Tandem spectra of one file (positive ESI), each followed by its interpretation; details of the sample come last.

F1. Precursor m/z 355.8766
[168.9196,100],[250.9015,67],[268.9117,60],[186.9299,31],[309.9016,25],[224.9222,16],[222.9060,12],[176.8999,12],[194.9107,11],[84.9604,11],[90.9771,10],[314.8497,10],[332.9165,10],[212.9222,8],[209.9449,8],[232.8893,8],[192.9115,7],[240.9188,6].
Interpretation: Reads as inorganic or metal-containing ion. tR 830 s.

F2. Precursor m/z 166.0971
[124.0873,100] <C6H10N3+>,[125.0824,95],[166.0975,58] <C8H12N3O+ precursor>,[149.0815,20],[125.0715,16] <C6H9N2O+>,[83.0610,8] <C4H7N2+>,[148.0867,6] <C8H10N3+>,[84.0643,4].
Interpretation: Likely formula C8H11N3O ([M+H]+, ion C8H12N3O+). tR 781 s.
Possible structures for C8H11N3O [M+H]+ (probability): N-(2,5-dimethylpyrimidin-4-yl)acetamide, CC(=O)Nc1nc(C)ncc1C (in silico): 0.09; CC(=O)Nc1cnc(C)nc1C (in silico): 0.04; CC(=O)Nc1nc(C)cnc1C (in silico): 0.04; other: 0.83

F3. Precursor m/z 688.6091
[313.2737,100] <C19H37O3+>,[95.0861,16] <C7H11+>,[239.2369,12] <C16H31O+>,[81.0706,9] <C6H9+>,[83.0862,8] <C6H11+>,[109.1016,8] <C8H13+>,[97.1016,7] <C7H13+>,[85.1018,7] <C6H13+>,[123.1171,7] <C9H15+>,[266.2848,5] <C18H36N+>.
Interpretation: Tentative composition C40H82NO7+. tR 794 s.
Possible structures for C40H78O7 [M+NH4]+ (probability): CCCCCCCCCCCCCCCC(=O)OCC(COCCOCCOC)OC(=O)CCCCCCCCCCCCCCC: 0.09; CCCCCCCCCCCCCCCCCC(=O)OCC(O)COCC(O)COC(=O)CCCCCCCCCCCCCCC (in silico): 0.04; CCCCCCCCCCCCCCCCCC(=O)OCC(CO)OC(CO)COC(=O)CCCCCCCCCCCCCCC: 0.04; other: 0.83

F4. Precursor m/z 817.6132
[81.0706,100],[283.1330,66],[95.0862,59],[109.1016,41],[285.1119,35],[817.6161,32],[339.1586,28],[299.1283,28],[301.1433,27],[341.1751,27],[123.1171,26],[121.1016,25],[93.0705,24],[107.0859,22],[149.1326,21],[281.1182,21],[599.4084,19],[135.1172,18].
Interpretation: Small ions: 149.1326 C11H17+, 135.1172 C10H15+, 123.1171 C9H15+, 121.1016 C9H13+, 109.1016 C8H13+, 107.0859 C8H11+, 95.0862 C7H11+, 93.0705 C7H9+, 81.0706 C6H9+. No formula scored well. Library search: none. tR 811 s.

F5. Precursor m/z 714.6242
[339.2896,100] <C21H39O3+>,[95.0861,20] <C7H11+>,[265.2527,19] <C18H33O+>,[341.3050,15] <C21H41O3+>,[247.2422,15] <C18H31+>,[97.1017,14] <C7H13+>,[109.1016,14] <C8H13+>,[81.0706,13] <C6H9+>,[121.1016,11] <C9H13+>,[135.1171,11] <C10H15+>,[83.0862,11] <C6H11+>,[111.1173,6] <C8H15+>,[149.1325,6] <C11H17+>,[123.1170,5] <C9H15+>,[357.3001,4] <C21H41O4+>.
Interpretation: Tentative composition C42H84NO7+. tR 809 s.

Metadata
Organism: Mus musculus
MS platform: Q Exactive
Preparation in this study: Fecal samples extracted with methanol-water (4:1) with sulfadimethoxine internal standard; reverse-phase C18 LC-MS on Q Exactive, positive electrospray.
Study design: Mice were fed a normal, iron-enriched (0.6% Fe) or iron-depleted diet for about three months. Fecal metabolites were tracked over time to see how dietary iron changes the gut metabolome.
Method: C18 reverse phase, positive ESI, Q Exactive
Extract: methanol-water (4:1)
Material: feces
Health: healthy
Dataset: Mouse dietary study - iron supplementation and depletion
